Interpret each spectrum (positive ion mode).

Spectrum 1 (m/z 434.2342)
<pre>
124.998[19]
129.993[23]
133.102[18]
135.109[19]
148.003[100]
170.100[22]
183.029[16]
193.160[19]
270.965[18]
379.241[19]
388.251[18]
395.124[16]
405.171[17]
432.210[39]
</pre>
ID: Tentatively the lipid FA 20:4 amide of taurine (C22H37NO4S, [M+Na]+). Another ion of the same compound would help confirm this. RT = 6.5 min.
Peak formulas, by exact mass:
129.993: C2H5NNaO2S+
133.102: C10H13+
170.100: C9H16NS+
193.160: C13H21O+

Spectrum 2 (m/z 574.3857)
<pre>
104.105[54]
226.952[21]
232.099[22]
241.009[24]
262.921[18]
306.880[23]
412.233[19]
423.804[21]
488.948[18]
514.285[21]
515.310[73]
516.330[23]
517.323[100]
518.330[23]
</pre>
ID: Composition C28H58NNaO7P+; not identified further. A better scan would help confirm this. RT = 7.0 min

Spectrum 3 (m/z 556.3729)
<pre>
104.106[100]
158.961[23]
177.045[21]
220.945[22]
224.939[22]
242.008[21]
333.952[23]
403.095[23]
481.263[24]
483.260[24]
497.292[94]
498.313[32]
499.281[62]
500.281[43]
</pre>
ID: Best ion formula, uncertain: C28H56NNaO6P+. Another ion of the same compound would help confirm this. RT = 6.7 min

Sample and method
Study organism: Scleractinia
Acquired on: maXis
Preparation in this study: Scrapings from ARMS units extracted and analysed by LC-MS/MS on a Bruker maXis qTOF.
Run details: setting: coral reef with pH gradient, Papua New Guinea; material: ARMS unit scrapings; method: maXis qTOF LC-MS
Project: Papua New Guinea pH gradient ARMS
